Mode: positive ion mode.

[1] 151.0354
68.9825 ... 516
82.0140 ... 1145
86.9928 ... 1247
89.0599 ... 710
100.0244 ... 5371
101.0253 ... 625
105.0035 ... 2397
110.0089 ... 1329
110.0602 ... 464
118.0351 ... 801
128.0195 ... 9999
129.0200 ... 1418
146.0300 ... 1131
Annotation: Likely magnesium adduct ion: MgC5H7N2O2+. (p = 0.79). RT 302 s.

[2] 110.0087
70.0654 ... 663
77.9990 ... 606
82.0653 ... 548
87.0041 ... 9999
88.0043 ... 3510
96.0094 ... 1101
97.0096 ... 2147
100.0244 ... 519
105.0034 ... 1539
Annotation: Likely magnesium adduct ion: MgC3H4NO2+. (p = 0.94). RT 304 s.

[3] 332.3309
57.0703 ... 406 <C4H9+>
69.0703 ... 409 <C5H9+>
72.0811 ... 1055 <C4H10N+>
80.9481 ... 983
82.9451 ... 783
83.0856 ... 437 <C6H11+>
97.0648 ... 510
107.0856 ... 455 <C8H11+>
119.0858 ... 9999 <C9H11+>
120.0892 ... 946
123.0806 ... 751
128.9538 ... 1470
149.0599 ... 1798
212.2374 ... 948 <C14H30N+ (loss of C9H12)>
332.3310 ... 2927 <precursor>
Annotation: Tentative composition C23H42N+. (p = 0.61). RT 304 s.

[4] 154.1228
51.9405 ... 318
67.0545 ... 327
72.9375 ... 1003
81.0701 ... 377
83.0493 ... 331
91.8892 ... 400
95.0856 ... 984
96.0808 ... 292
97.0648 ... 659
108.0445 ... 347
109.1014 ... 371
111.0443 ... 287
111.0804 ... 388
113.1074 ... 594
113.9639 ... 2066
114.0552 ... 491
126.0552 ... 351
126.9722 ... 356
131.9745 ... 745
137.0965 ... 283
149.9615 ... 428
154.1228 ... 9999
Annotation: Tentative composition C9H16NO+. RT 310 s.

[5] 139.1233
56.9653 ... 421
70.0654 ... 646 <C4H8N+ (loss of C4H7N)>
72.9374 ... 282
74.0967 ... 2330 <C4H12N+ (loss of C4H3N)>
91.8902 ... 151
95.0855 ... 155 <C7H11+ (loss of CH4N2)>
96.0807 ... 202 <C6H10N+ (loss of C2H5N)>
97.0648 ... 289
97.0761 ... 454 <C5H9N2+ (loss of C3H6)>
98.0602 ... 221
98.0965 ... 1041 <C6H12N+ (loss of C2H3N)>
98.9613 ... 198
111.0918 ... 610 <C6H11N2+ (loss of C2H4)>
111.9684 ... 278
113.9638 ... 502
116.9721 ... 857
121.0398 ... 310
121.1014 ... 230
122.0601 ... 168
124.1124 ... 270
131.9745 ... 187
139.1234 ... 9999 <precursor>
Annotation: Tentative composition C8H15N2+. This spectrum alone may not be enough to confirm it. (p = 0.73). RT 311 s.

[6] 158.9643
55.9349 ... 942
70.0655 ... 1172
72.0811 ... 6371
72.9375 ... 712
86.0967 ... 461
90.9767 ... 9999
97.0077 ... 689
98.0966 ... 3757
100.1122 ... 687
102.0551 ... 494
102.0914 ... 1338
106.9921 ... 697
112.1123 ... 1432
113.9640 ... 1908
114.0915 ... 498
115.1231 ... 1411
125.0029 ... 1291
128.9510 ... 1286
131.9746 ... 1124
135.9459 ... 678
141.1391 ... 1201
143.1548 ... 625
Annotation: Unassigned. RT 312 s.

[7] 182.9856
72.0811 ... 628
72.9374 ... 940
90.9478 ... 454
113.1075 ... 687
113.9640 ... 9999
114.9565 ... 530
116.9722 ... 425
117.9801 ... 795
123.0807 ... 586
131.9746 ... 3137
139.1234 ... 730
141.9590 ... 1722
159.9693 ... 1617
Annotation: Reads as inorganic or metal-containing ion. (p = 0.80). RT 312 s.

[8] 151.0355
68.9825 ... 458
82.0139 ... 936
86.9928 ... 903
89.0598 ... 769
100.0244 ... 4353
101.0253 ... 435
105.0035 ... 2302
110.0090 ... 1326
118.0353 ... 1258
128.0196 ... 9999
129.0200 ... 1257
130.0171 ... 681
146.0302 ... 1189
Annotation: Likely magnesium adduct ion: MgC5H7N2O2+. (p = 0.79). RT 313 s.

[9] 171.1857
72.0447 ... 641
72.0811 ... 796 <C4H10N+ (loss of C6H13N)>
86.0965 ... 401 <C5H12N+ (loss of C5H11N)>
88.9526 ... 640
89.0710 ... 1120
100.1121 ... 9999 <C6H14N+ (loss of C4H9N)>
101.1156 ... 797
111.0806 ... 413
113.1075 ... 581 <C6H13N2+ (loss of C4H10)>
128.1436 ... 804 <C8H18N+ (loss of C2H5N)>
142.1468 ... 2174
171.1858 ... 870 <precursor>
Annotation: Likely formula C10H22N2 ([M+H]+, ion C10H23N2+). (p = 0.88). RT 313 s.
Ranked candidates for C10H22N2 [M+H]+: 0.17 N,N,N',N'-tetraethylethene-1,2-diamine, CCN(C=CN(CC)CC)CC | 0.83 something else

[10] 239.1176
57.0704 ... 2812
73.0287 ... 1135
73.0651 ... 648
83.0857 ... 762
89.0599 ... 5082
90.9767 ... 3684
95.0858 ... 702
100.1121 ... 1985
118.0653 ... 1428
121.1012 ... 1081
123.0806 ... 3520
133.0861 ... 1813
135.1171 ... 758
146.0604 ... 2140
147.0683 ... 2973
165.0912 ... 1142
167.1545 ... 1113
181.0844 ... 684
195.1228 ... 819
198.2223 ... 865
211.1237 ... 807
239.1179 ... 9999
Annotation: Tentative composition C15H15N2O+. This spectrum alone may not be enough to confirm it. RT 317 s.

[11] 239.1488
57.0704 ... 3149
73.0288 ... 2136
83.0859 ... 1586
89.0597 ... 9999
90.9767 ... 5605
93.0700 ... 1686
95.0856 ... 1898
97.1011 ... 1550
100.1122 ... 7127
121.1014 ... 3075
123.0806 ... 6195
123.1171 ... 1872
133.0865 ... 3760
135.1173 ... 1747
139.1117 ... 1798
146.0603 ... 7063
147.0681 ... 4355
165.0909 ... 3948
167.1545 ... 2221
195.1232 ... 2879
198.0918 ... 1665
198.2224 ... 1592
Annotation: [M+H]+ of C10H22O6; best candidate, uncertain: pentaethylene glycol, OCCOCCOCCOCCOCCO. RT 319 s.

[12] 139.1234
56.9653 ... 521
57.9353 ... 150
70.0655 ... 797 <C4H8N+ (loss of C4H7N)>
72.0810 ... 233 <C4H10N+ (loss of C4H5N)>
72.9375 ... 228
74.0967 ... 2317 <C4H12N+ (loss of C4H3N)>
96.0808 ... 270 <C6H10N+ (loss of C2H5N)>
97.0650 ... 260
97.0762 ... 587 <C5H9N2+ (loss of C3H6)>
98.0601 ... 241
98.0966 ... 1066 <C6H12N+ (loss of C2H3N)>
98.9614 ... 189
99.0915 ... 152 <C5H11N2+ (loss of C3H4)>
111.0918 ... 602 <C6H11N2+ (loss of C2H4)>
111.9684 ... 258
113.9639 ... 558
116.9721 ... 1485
121.0400 ... 304
121.1014 ... 146
122.0603 ... 232
124.1123 ... 208
139.1234 ... 9999 <precursor>
Annotation: Tentative composition C8H15N2+. This spectrum alone may not be enough to confirm it. (p = 0.73). RT 322 s.

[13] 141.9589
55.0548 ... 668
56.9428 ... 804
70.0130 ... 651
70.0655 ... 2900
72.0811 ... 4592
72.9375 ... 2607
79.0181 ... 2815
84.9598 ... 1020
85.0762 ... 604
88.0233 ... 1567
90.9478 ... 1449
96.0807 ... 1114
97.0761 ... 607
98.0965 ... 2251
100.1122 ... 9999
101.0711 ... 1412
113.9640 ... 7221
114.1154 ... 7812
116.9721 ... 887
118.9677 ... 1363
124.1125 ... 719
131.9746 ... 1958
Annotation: Losses from the precursor: CO to 113.9640. RT 323 s.

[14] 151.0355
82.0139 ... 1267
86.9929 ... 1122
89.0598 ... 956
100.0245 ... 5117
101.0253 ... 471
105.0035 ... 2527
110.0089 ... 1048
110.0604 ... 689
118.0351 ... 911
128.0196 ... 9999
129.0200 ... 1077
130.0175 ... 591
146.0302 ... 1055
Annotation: Likely magnesium adduct ion: MgC5H7N2O2+. (p = 0.79). RT 323 s.

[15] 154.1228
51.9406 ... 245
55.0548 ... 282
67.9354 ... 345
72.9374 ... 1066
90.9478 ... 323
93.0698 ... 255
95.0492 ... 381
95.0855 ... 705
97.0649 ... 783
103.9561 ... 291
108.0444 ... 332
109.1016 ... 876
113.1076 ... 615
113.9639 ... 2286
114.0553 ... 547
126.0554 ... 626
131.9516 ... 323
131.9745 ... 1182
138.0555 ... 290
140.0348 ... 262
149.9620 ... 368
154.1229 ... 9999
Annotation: Tentative composition C9H16NO+. A better scan would help confirm this. RT 325 s.

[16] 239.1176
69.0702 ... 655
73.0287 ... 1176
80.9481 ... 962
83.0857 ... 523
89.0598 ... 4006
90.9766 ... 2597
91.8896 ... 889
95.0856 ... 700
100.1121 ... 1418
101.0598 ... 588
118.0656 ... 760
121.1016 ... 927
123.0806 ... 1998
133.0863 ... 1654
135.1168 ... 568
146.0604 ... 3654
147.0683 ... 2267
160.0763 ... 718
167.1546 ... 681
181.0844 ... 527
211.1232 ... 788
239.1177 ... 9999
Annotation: Tentative composition C15H15N2O+. This spectrum alone may not be enough to confirm it. RT 328 s.

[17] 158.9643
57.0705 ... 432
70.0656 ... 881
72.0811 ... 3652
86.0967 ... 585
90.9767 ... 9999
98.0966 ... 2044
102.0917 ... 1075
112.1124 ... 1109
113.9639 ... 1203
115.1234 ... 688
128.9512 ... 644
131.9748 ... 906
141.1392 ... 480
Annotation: No confident match or formula. RT 333 s.

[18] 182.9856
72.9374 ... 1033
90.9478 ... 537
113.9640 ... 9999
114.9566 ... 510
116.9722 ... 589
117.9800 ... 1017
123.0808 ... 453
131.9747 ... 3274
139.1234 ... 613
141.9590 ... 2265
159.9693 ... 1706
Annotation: Reads as inorganic or metal-containing ion. (p = 0.80). RT 334 s.

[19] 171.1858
72.0447 ... 941
72.0811 ... 491 <C4H10N+ (loss of C6H13N)>
83.0857 ... 472 <C6H11+ (loss of C4H12N2)>
86.0966 ... 579 <C5H12N+ (loss of C5H11N)>
88.9527 ... 668
89.0710 ... 1337
100.1122 ... 9999 <C6H14N+ (loss of C4H9N)>
101.1156 ... 620
128.1438 ... 660 <C8H18N+ (loss of C2H5N)>
142.1468 ... 1242
171.1861 ... 822 <precursor>
Annotation: Likely formula C10H22N2 ([M+H]+, ion C10H23N2+). (p = 0.89). RT 334 s.

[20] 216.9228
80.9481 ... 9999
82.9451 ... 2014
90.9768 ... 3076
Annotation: Likely salt cluster ion: C2O2ClF3Na3+. (p = 0.97). RT 335 s.

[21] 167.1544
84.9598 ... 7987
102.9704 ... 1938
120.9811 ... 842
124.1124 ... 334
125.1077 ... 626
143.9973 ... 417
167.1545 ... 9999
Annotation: Tentative composition C10H19N2+. This spectrum alone may not be enough to confirm it. RT 337 s.

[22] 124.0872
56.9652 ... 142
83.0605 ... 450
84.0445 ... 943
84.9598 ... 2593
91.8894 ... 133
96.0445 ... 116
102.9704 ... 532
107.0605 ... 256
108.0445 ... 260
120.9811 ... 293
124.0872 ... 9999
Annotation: Tentative composition C6H10N3+. This spectrum alone may not be enough to confirm it. RT 338 s.

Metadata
Organism: Mus musculus
Acquired on: Q Exactive
Study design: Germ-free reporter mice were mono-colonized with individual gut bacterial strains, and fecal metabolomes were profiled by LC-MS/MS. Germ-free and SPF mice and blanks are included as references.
Treatment: mono-colonized with Bacteroides ovatus
Material: feces
Dataset: Mono-Colonized GF Reporter Mice
MassIVE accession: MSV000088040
